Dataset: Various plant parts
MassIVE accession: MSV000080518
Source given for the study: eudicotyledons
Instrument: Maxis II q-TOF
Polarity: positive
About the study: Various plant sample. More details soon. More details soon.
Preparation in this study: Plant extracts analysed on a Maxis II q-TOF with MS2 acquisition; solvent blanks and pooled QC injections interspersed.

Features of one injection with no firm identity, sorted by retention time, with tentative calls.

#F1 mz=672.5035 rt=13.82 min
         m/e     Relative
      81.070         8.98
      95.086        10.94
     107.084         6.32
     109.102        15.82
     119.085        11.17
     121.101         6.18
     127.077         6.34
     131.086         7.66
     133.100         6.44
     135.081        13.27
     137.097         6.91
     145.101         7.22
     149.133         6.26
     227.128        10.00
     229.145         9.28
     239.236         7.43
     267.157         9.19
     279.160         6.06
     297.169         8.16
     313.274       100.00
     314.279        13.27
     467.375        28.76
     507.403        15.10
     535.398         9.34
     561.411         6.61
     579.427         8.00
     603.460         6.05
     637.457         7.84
Ion C37H70NO9+, likely [M+NH4]+ of C37H66O9; structure open. Estimated probability 0.77.
Peaks: 579.427 C34H59O7+ loss of C3H11NO2; 467.375 C28H51O5+; 313.274 C19H37O3+; 297.169 C16H25O5+; 279.160 C16H23O4+; 229.145 C12H21O4+; 227.128 C12H19O4+; 145.101 C11H13+; 137.097 C9H13O+; 135.081 C9H11O+; 131.086 C10H11+; 127.077 C7H11O2+; 119.085 C9H11+; 109.102 C8H13+; 95.086 C7H11+; 81.070 C6H9+

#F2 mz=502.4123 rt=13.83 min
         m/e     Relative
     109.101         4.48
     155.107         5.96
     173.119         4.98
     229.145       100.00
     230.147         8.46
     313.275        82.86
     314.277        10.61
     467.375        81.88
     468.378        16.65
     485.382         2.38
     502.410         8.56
Tentative composition C28H56NO6+.
Peaks: 502.410 C28H56NO6+ (precursor); 467.375 C28H51O5+ loss of H2O + NH3; 313.275 C19H37O3+; 229.145 C12H21O4+; 173.119 C9H17O3+; 155.107 C9H15O2+; 109.101 C8H13+

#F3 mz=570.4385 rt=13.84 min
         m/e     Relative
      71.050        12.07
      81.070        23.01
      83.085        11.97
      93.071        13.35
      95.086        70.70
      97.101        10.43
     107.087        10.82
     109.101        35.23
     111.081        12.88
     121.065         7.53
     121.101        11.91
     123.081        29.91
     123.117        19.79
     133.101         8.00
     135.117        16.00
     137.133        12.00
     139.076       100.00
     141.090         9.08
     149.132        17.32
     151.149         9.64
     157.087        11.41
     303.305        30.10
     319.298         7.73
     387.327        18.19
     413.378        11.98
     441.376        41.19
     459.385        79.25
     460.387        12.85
Tentative composition C32H60NO7+. Estimated probability 0.84.
Peaks: 459.385 C30H51O3+; 441.376 C30H49O2+; 413.378 C29H49O+; 303.305 C22H39+; 157.087 C8H13O3+; 151.149 C11H19+; 139.076 C8H11O2+; 137.133 C10H17+; 123.081 C8H11O+; 121.065 C8H9O+; 111.081 C7H11O+; 109.101 C8H13+; 107.087 C8H11+; 97.101 C7H13+; 95.086 C7H11+; 93.071 C7H9+; 83.085 C6H11+; 81.070 C6H9+; 71.050 C4H7O+

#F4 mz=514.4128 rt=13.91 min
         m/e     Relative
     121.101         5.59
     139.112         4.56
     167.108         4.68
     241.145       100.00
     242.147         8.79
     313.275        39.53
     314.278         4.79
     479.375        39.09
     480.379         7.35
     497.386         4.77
Tentative composition C29H56NO6+.
Peaks: 497.386 C29H53O6+ loss of NH3; 479.375 C29H51O5+ loss of H2O + NH3; 313.275 C19H37O3+; 241.145 C13H21O4+; 167.108 C10H15O2+; 139.112 C9H15O+

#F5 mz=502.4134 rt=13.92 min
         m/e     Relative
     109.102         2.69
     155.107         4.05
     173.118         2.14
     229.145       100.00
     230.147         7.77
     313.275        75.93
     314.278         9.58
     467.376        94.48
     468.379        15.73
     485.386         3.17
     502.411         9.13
Tentative composition C28H56NO6+.
Peaks: 502.411 C28H56NO6+ (precursor); 467.376 C28H51O5+ loss of H2O + NH3; 313.275 C19H37O3+; 229.145 C12H21O4+; 155.107 C9H15O2+

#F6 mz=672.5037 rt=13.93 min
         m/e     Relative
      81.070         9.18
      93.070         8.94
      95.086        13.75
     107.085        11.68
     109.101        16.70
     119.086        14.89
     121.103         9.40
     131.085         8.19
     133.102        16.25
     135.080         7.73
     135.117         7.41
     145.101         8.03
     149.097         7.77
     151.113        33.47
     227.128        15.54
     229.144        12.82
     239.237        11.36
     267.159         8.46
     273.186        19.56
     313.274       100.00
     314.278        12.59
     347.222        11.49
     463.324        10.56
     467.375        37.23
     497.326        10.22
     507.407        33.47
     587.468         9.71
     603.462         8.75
Ion C37H70NO9+, likely [M+NH4]+ of C37H66O9; structure open. Estimated probability 0.77.
Peaks: 507.407 C31H55O5+; 467.375 C28H51O5+; 347.222 C21H31O4+; 313.274 C19H37O3+; 273.186 C18H25O2+; 267.159 C15H23O4+; 239.237 C16H31O+; 229.144 C12H21O4+; 227.128 C12H19O4+; 151.113 C10H15O+; 149.097 C10H13O+; 145.101 C11H13+; 131.085 C10H11+; 119.086 C9H11+; 109.101 C8H13+; 107.085 C8H11+; 95.086 C7H11+; 93.070 C7H9+; 81.070 C6H9+

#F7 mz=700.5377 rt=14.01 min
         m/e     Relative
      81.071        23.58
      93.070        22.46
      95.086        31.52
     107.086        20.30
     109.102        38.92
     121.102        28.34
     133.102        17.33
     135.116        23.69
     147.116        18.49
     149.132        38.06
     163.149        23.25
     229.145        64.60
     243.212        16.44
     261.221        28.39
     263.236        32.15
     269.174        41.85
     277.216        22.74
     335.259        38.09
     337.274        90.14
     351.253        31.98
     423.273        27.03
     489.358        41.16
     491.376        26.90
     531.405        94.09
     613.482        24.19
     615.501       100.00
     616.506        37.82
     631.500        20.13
Low-mass fragments fit 109.102 C8H13+, 107.086 C8H11+, 95.086 C7H11+, 93.070 C7H9+, 81.071 C6H9+.

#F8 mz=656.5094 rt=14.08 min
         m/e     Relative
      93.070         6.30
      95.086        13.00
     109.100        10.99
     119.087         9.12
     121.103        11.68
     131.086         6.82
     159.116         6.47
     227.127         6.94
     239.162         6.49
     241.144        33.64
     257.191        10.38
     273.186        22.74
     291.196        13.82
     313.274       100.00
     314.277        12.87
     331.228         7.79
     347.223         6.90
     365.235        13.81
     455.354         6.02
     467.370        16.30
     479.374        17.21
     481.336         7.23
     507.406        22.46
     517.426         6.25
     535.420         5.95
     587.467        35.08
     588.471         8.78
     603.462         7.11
Ion C37H70NO8+, likely [M+NH4]+ of C37H66O8; structure open. Estimated probability 0.74.
Peaks: 603.462 C37H63O6+ loss of 2 H2O + NH3; 535.420 C29H59O8+; 507.406 C31H55O5+; 479.374 C29H51O5+; 347.223 C21H31O4+; 331.228 C21H31O3+; 313.274 C19H37O3+; 291.196 C18H27O3+; 273.186 C18H25O2+; 257.191 C18H25O+; 241.144 C13H21O4+; 131.086 C10H11+; 119.087 C9H11+; 95.086 C7H11+; 93.070 C7H9+

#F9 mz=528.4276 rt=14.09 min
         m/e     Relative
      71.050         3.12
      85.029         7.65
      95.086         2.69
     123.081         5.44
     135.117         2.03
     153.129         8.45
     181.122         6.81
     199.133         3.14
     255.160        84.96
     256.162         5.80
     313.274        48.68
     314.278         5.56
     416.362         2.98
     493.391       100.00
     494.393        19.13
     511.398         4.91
Tentative composition C30H58NO6+.
Peaks: 511.398 C30H55O6+ loss of NH3; 493.391 C30H53O5+ loss of H2O + NH3; 313.274 C19H37O3+; 255.160 C14H23O4+; 181.122 C11H17O2+; 153.129 C10H17O+; 123.081 C8H11O+; 85.029 C4H5O2+

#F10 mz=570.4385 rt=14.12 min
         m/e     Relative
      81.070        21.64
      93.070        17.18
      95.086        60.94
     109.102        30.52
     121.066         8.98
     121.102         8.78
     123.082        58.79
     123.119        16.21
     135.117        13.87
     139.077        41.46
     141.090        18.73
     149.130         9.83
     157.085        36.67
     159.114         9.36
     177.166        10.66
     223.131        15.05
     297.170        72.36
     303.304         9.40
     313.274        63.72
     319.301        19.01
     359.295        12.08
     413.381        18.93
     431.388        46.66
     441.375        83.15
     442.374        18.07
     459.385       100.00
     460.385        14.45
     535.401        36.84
Precursor loses H2O + NH3 to 535.401. Low-mass fragments fit 123.082 C8H11O+, 121.066 C8H9O+, 109.102 C8H13+, 95.086 C7H11+, 93.070 C7H9+, 81.070 C6H9+.

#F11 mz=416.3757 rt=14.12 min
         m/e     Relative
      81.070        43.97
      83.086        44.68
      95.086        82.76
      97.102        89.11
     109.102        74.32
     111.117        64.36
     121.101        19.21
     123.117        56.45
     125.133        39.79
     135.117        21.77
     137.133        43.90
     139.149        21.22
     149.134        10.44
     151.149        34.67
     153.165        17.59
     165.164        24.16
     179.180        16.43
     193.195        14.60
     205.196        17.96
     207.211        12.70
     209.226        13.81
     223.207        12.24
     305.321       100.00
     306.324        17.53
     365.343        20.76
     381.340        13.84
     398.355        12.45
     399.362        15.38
Ion C24H50NO4+, likely [M+NH4]+ of C24H46O4; structure open. Estimated probability 0.90.
Peaks: 381.340 C24H45O3+ loss of H2O + NH3; 305.321 C22H41+; 223.207 C15H27O+; 209.226 C15H29+; 207.211 C15H27+; 205.196 C15H25+; 193.195 C14H25+; 179.180 C13H23+; 165.164 C12H21+; 153.165 C11H21+; 151.149 C11H19+; 139.149 C10H19+; 137.133 C10H17+; 125.133 C9H17+; 111.117 C8H15+; 109.102 C8H13+; 97.102 C7H13+; 95.086 C7H11+; 83.086 C6H11+; 81.070 C6H9+

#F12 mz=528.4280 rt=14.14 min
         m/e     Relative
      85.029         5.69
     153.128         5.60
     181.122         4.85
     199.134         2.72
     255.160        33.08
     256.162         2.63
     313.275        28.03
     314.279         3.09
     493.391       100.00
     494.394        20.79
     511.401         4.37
Tentative composition C30H58NO6+.
Peaks: 511.401 C30H55O6+ loss of NH3; 493.391 C30H53O5+ loss of H2O + NH3; 313.275 C19H37O3+; 255.160 C14H23O4+; 181.122 C11H17O2+; 153.128 C10H17O+; 85.029 C4H5O2+

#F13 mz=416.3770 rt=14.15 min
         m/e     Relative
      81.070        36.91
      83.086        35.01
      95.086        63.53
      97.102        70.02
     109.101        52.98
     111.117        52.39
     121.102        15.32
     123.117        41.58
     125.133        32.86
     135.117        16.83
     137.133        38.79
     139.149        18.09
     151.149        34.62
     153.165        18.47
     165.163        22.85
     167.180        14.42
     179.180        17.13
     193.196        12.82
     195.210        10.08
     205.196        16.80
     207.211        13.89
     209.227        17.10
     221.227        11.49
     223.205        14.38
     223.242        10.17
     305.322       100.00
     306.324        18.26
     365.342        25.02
Ion C24H50NO4+, likely [M+NH4]+ of C24H46O4; structure open. Estimated probability 0.89.
Peaks: 305.322 C22H41+; 223.242 C16H31+; 223.205 C15H27O+; 221.227 C16H29+; 209.227 C15H29+; 207.211 C15H27+; 205.196 C15H25+; 195.210 C14H27+; 193.196 C14H25+; 179.180 C13H23+; 167.180 C12H23+; 165.163 C12H21+; 153.165 C11H21+; 151.149 C11H19+; 139.149 C10H19+; 137.133 C10H17+; 125.133 C9H17+; 111.117 C8H15+; 109.101 C8H13+; 97.102 C7H13+; 95.086 C7H11+; 83.086 C6H11+; 81.070 C6H9+

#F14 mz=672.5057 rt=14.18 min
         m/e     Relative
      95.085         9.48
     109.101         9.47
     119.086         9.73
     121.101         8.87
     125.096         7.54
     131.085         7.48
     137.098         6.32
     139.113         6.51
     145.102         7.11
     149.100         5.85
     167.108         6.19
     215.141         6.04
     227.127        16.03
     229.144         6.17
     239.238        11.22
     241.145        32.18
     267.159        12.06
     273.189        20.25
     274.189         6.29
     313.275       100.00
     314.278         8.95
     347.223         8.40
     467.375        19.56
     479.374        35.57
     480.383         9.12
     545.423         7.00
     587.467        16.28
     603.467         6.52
Low-mass fragments fit 145.102 C11H13+, 139.113 C9H15O+, 131.085 C10H11+, 119.086 C9H11+, 95.085 C7H11+.

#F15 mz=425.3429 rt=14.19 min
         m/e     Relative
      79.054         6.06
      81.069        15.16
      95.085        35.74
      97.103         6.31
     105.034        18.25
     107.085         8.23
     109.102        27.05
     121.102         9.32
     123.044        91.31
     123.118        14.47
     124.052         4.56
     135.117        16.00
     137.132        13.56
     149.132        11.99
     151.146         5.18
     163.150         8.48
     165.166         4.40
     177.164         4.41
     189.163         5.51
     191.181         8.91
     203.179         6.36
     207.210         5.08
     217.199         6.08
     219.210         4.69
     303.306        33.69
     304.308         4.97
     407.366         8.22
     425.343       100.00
Ion C29H45O2+, likely [M+H]+ of C29H44O2; structure open. Estimated probability 0.84.
Peaks: 425.343 C29H45O2+ (precursor); 303.306 C22H39+; 203.179 C15H23+; 191.181 C14H23+; 177.164 C13H21+; 137.132 C10H17+; 123.044 C7H7O2+; 109.102 C8H13+; 107.085 C8H11+; 105.034 C7H5O+; 95.085 C7H11+; 81.069 C6H9+; 79.054 C6H7+

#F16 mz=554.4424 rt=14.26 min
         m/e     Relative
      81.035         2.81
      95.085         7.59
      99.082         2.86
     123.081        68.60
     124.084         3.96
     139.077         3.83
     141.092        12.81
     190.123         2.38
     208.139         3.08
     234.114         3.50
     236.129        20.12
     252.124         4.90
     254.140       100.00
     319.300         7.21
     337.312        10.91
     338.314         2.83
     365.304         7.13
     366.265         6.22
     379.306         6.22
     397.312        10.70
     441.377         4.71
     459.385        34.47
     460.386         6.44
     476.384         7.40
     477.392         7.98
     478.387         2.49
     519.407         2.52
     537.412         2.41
Tentative composition C32H60NO6+. Estimated probability 0.59.
Peaks: 459.385 C30H51O3+ loss of C2H9NO3; 441.377 C30H49O2+; 379.306 C20H43O6+; 366.265 C21H36NO4+; 365.304 C23H41O3+; 337.312 C22H41O2+; 319.300 C22H39O+; 254.140 C13H20NO4+; 252.124 C13H18NO4+; 236.129 C13H18NO3+; 141.092 C8H13O2+; 123.081 C8H11O+; 95.085 C7H11+

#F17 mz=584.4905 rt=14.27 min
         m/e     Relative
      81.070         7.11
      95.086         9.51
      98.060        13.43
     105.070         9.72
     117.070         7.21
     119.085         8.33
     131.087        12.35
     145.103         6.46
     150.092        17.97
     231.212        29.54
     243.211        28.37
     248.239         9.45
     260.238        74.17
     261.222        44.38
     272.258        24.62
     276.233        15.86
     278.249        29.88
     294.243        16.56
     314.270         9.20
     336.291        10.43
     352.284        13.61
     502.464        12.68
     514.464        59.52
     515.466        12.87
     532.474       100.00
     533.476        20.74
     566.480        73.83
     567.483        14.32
Ion C34H66NO6+, likely [M+H]+ of C34H65NO6; structure open. Estimated probability 0.90.
Peaks: 566.480 C34H64NO5+ loss of H2O; 502.464 C33H60NO2+ loss of CH6O4; 336.291 C21H38NO2+; 314.270 C18H36NO3+; 294.243 C18H32NO2+; 278.249 C18H32NO+; 276.233 C18H30NO+; 272.258 C16H34NO2+; 261.222 C18H29O+; 260.238 C18H30N+; 248.239 C17H30N+; 243.211 C18H27+; 231.212 C17H27+; 150.092 C9H12NO+; 145.103 C11H13+; 131.087 C10H11+; 119.085 C9H11+; 117.070 C9H9+; 105.070 C8H9+; 98.060 C5H8NO+; 95.086 C7H11+; 81.070 C6H9+

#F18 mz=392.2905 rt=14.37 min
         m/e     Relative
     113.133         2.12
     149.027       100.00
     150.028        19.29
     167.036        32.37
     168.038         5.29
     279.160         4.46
Tentative composition C22H38N3O3+. This spectrum alone may not be enough to confirm it. Estimated probability 0.62.

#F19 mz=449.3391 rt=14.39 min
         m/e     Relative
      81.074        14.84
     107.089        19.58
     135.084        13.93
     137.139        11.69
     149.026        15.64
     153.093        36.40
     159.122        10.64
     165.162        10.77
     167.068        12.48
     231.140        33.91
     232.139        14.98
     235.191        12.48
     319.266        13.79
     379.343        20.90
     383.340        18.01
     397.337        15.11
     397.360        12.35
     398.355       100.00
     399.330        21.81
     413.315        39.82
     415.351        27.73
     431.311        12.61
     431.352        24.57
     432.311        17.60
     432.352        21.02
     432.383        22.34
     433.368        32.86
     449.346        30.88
Precursor loses NH3 to 432.311, H2S to 415.351.
